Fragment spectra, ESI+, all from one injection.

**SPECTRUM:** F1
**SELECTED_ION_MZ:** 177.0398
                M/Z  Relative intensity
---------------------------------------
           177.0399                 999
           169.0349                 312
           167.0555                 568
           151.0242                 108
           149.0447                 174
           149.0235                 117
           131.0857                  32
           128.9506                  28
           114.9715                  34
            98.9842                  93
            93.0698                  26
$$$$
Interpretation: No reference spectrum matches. No formula scored well. Neutral losses: CO to 149.0447. Small ions: 149.0447 C5H9O5+.

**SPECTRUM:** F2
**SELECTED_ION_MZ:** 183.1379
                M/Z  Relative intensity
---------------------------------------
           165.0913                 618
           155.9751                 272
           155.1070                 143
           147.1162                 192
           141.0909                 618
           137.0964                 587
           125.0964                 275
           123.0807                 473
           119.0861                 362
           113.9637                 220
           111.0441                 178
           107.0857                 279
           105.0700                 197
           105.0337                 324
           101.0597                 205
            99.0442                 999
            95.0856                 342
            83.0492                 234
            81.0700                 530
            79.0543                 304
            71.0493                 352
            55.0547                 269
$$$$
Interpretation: Ion C11H19O2+, likely [M+H]+ of C11H18O2; structure open.
Annotated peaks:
  m/z 155.1070 C9H15O2+ (loss of C2H4)
  m/z 147.1162 C11H15+ (loss of 2 H2O)
  m/z 141.0909 C8H13O2+ (loss of C3H6)
  m/z 137.0964 C9H13O+ (loss of C2H6O)
  m/z 125.0964 C8H13O+ (loss of C3H6O)
  m/z 123.0807 C8H11O+ (loss of C3H8O)
  m/z 119.0861 C9H11+ (loss of C2H8O2)
  m/z 111.0441 C6H7O2+ (loss of C5H12)
  m/z 107.0857 C8H11+ (loss of C3H8O2)
  m/z 105.0700 C8H9+ (loss of C3H10O2)
  m/z 101.0597 C5H9O2+ (loss of C6H10)
  m/z 99.0442 C5H7O2+ (loss of C6H12)
  m/z 95.0856 C7H11+ (loss of C4H8O2)
  m/z 83.0492 C5H7O+
  m/z 81.0700 C6H9+
  m/z 79.0543 C6H7+
  m/z 71.0493 C4H7O+
  m/z 55.0547 C4H7+

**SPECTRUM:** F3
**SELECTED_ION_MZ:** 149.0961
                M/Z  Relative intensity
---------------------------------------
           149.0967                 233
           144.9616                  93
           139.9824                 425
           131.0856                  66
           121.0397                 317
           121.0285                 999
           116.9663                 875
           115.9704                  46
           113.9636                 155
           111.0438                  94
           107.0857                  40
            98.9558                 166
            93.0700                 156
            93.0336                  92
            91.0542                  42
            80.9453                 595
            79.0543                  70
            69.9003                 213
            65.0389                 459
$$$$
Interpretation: Ion formula probably C10H13O+. Some main peaks are unassigned, so the spectrum may be mixed.

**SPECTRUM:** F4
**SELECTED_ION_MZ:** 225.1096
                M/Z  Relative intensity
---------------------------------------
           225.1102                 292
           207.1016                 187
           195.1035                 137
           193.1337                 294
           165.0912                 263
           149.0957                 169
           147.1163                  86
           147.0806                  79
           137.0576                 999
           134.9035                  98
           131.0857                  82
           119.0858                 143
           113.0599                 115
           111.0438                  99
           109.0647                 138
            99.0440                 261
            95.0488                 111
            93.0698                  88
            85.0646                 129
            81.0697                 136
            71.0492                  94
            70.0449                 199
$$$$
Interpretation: Ion formula probably C10H18NaO4+.
Annotated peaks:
  m/z 225.1102 C10H18NaO4+ (precursor)
  m/z 165.0912 C10H13O2+ (loss of H5NaO2)
  m/z 149.0957 C10H13O+ (loss of H5NaO3)
  m/z 147.0806 C10H11O+ (loss of H7NaO3)
  m/z 137.0576 C6H10NaO2+ (loss of C4H8O2)
  m/z 131.0857 C10H11+ (loss of H7NaO4)
  m/z 119.0858 C9H11+
  m/z 113.0599 C6H9O2+
  m/z 111.0438 C6H7O2+
  m/z 109.0647 C7H9O+
  m/z 99.0440 C5H7O2+
  m/z 95.0488 C6H7O+
  m/z 93.0698 C7H9+
  m/z 85.0646 C5H9O+
  m/z 81.0697 C6H9+

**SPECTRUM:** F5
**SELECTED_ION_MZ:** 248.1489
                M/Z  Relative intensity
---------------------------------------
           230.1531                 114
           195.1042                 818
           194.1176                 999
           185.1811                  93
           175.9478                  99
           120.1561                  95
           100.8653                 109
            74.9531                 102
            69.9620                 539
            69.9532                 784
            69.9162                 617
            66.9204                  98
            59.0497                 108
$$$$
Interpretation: Ion formula probably C11H22NO5+. Some main peaks are unassigned, so the spectrum may be mixed.

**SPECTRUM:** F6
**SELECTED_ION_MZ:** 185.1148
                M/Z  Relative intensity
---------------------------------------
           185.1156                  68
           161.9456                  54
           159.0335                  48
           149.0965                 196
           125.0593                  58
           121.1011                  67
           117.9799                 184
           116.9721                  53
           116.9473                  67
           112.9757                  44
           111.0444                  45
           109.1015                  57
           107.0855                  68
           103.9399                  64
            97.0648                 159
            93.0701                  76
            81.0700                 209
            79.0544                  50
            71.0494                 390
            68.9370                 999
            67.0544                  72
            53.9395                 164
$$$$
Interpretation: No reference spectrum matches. No formula scored well.

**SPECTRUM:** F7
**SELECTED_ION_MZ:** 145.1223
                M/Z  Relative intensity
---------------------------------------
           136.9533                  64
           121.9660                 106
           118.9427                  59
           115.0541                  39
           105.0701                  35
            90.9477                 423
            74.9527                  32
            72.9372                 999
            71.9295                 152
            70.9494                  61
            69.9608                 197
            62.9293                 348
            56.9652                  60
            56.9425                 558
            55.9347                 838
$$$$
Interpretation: Ion C8H17O2+, likely [M+H]+ of C8H16O2; structure open. Some main peaks are unassigned, so the spectrum may be mixed.

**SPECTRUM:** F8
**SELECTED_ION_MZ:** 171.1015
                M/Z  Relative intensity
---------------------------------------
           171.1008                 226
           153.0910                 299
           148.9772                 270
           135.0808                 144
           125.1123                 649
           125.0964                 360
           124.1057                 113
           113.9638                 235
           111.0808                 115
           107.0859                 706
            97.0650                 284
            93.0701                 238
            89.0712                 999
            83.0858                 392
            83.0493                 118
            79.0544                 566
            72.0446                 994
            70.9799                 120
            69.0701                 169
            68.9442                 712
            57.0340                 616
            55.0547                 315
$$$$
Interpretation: Ion C9H15O3+, likely [M+H]+ of C9H14O3; structure open.
Annotated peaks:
  m/z 171.1008 C9H15O3+ (precursor)
  m/z 153.0910 C9H13O2+ (loss of H2O)
  m/z 135.0808 C9H11O+ (loss of 2 H2O)
  m/z 125.0964 C8H13O+ (loss of CH2O2)
  m/z 111.0808 C7H11O+ (loss of C2H4O2)
  m/z 107.0859 C8H11+ (loss of CH2O2 + H2O)
  m/z 97.0650 C6H9O+ (loss of C3H6O2)
  m/z 93.0701 C7H9+ (loss of C2H6O3)
  m/z 83.0858 C6H11+ (loss of C3H4O3)
  m/z 83.0493 C5H7O+ (loss of C4H8O2)
  m/z 79.0544 C6H7+ (loss of C3H8O3)
  m/z 69.0701 C5H9+
  m/z 57.0340 C3H5O+
  m/z 55.0547 C4H7+

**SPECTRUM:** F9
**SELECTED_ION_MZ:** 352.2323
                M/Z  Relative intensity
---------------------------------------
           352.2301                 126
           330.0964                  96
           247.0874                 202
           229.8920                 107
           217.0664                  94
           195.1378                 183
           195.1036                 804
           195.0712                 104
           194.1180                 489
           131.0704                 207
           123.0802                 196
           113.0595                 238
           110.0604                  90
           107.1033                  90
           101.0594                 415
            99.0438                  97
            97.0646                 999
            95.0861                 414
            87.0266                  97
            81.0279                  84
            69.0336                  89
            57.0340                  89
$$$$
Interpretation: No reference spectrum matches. Candidate ion formulas, none certain: C16H34NO7+ (53% of fragment height). Small ions: 131.0704 C6H11O3+, 123.0802 C8H11O+, 113.0595 C6H9O2+, 110.0604 C6H8NO+, 101.0594 C5H9O2+, 99.0438 C5H7O2+, 97.0646 C6H9O+, 95.0861 C7H11+, 69.0336 C4H5O+, 57.0340 C3H5O+.

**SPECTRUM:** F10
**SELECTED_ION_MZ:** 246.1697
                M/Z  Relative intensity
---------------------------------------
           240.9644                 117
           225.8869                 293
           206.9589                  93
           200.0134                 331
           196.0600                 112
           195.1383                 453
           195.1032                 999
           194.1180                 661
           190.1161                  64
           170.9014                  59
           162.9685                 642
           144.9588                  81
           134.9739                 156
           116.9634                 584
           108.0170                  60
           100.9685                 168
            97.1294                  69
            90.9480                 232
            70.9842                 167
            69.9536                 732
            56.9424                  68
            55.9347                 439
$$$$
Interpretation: Ion formula probably C12H24NO4+. Some main peaks are unassigned, so the spectrum may be mixed.

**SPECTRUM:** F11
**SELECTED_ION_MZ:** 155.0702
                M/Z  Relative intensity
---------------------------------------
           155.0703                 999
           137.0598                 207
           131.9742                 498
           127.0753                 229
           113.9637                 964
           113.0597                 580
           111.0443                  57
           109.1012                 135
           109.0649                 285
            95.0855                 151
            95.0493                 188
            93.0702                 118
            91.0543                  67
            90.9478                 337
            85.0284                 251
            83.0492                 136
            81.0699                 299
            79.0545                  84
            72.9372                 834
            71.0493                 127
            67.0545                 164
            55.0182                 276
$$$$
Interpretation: Ion formula C8H11O3+; adduct and structure open.
Annotated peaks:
  m/z 155.0703 C8H11O3+ (precursor)
  m/z 137.0598 C8H9O2+ (loss of H2O)
  m/z 127.0753 C7H11O2+ (loss of CO)
  m/z 113.0597 C6H9O2+ (loss of C2H2O)
  m/z 111.0443 C6H7O2+ (loss of C2H4O)
  m/z 109.0649 C7H9O+ (loss of CH2O2)
  m/z 95.0493 C6H7O+ (loss of C2H4O2)
  m/z 93.0702 C7H9+ (loss of CH2O3)
  m/z 91.0543 C7H7+ (loss of CH2O2 + H2O)
  m/z 85.0284 C4H5O2+ (loss of C4H6O)
  m/z 83.0492 C5H7O+ (loss of C3H4O2)
  m/z 81.0699 C6H9+ (loss of C2H2O3)
  m/z 79.0545 C6H7+ (loss of C2H4O3)
  m/z 71.0493 C4H7O+ (loss of C4H4O2)
  m/z 67.0545 C5H7+ (loss of C3H4O3)
  m/z 55.0182 C3H3O+

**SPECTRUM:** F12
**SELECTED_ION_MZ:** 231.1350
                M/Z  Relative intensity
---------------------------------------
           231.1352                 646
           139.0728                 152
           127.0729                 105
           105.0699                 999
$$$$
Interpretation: Tentatively 2-N-[(2-methylphenyl)methyl]-1,3,5-triazine-2,4,6-triamine, Cc1ccccc1CNc1nc(N)nc(N)n1 (C11H14N6, [M+H]+).
Chance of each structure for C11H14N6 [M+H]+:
  2-N-[(2-methylphenyl)methyl]-1,3,5-triazine-2,4,6-triamine, Cc1ccccc1CNc1nc(N)nc(N)n1: 51%
  2-N-[(4-methylphenyl)methyl]-1,3,5-triazine-2,4,6-triamine, Cc1ccc(CNc2nc(N)nc(N)n2)cc1: 4%
  other: 45%

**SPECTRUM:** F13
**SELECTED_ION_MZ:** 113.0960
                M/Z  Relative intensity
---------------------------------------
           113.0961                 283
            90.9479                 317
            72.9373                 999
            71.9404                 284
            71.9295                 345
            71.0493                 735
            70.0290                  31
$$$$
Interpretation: Ion formula probably C7H13O+. Some main peaks are unassigned, so the spectrum may be mixed.

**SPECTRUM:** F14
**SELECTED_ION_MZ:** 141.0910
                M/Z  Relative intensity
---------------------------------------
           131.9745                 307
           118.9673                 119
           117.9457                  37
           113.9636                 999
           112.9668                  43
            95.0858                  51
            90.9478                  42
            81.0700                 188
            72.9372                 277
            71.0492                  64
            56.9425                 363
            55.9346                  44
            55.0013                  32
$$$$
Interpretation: Ion C8H13O2+, likely [M+H]+ of C8H12O2; structure open. Some main peaks are unassigned, so the spectrum may be mixed.

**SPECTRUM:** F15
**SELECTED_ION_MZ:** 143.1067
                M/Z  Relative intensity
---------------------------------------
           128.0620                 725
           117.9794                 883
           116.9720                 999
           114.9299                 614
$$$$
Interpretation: Ion C8H15O2+, likely [M+H]+ of C8H14O2; structure open.

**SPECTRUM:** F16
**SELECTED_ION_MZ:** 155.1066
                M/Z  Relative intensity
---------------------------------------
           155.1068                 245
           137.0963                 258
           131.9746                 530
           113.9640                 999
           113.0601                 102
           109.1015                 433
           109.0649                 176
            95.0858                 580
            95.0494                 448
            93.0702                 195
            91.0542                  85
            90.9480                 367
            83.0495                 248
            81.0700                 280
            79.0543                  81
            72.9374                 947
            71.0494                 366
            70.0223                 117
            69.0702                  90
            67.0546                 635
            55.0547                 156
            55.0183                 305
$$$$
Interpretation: Ion C9H15O2+, likely [M+H]+ of C9H14O2; structure open.
Annotated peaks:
  m/z 155.1068 C9H15O2+ (precursor)
  m/z 137.0963 C9H13O+ (loss of H2O)
  m/z 113.0601 C6H9O2+ (loss of C3H6)
  m/z 109.1015 C8H13+ (loss of CH2O2)
  m/z 109.0649 C7H9O+ (loss of C2H6O)
  m/z 95.0858 C7H11+ (loss of C2H4O2)
  m/z 95.0494 C6H7O+ (loss of C3H8O)
  m/z 93.0702 C7H9+ (loss of C2H6O2)
  m/z 91.0542 C7H7+ (loss of C2H8O2)
  m/z 83.0495 C5H7O+ (loss of C4H8O)
  m/z 81.0700 C6H9+ (loss of C3H6O2)
  m/z 79.0543 C6H7+ (loss of C3H8O2)
  m/z 71.0494 C4H7O+ (loss of C5H8O)
  m/z 69.0702 C5H9+ (loss of C4H6O2)
  m/z 67.0546 C5H7+ (loss of C4H8O2)
  m/z 55.0547 C4H7+
  m/z 55.0183 C3H3O+

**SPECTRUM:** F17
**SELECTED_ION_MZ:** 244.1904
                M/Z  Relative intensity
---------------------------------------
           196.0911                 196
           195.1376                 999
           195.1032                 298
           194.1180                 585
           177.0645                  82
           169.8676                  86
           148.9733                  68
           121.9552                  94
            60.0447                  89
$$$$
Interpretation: Tentatively Methyl dihydrojasmonate, CCCCCC1C(=O)CCC1CC(=O)OC (C13H22O3, [M+NH4]+).

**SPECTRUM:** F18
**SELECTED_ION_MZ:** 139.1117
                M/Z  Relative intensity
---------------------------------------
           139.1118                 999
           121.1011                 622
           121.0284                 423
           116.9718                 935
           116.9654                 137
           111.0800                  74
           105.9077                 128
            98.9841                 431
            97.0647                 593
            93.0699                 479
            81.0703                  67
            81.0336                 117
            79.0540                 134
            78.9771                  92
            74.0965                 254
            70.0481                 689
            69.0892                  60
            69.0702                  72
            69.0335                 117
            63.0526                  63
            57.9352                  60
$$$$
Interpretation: Ion formula C9H15O+; adduct and structure open.

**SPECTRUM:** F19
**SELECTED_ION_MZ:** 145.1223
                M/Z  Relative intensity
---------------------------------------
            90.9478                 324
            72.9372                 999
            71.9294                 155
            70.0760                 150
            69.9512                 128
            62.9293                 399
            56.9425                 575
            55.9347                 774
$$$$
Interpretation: Ion C8H17O2+, likely [M+H]+ of C8H16O2; structure open. Some main peaks are unassigned, so the spectrum may be mixed.

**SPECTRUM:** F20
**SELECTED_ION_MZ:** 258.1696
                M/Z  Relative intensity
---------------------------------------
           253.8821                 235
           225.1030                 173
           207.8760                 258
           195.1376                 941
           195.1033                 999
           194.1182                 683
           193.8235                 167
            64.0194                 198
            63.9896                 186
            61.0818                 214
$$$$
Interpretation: Ion formula probably C13H24NO4+.

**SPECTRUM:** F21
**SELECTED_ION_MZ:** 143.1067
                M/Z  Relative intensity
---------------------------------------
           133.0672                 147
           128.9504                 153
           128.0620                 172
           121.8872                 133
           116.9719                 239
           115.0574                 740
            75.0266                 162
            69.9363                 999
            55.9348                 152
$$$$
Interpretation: Ion C8H15O2+, likely [M+H]+ of C8H14O2; structure open. Some main peaks are unassigned, so the spectrum may be mixed.

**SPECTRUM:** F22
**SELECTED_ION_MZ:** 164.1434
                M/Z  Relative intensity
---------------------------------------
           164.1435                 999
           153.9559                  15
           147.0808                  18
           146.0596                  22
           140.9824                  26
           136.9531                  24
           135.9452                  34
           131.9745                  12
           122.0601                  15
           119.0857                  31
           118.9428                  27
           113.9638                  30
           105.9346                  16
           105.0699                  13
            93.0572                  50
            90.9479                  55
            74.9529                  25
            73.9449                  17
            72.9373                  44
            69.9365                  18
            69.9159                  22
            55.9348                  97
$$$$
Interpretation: Ion C11H18N+, likely [M+H]+ of C11H17N; structure open.
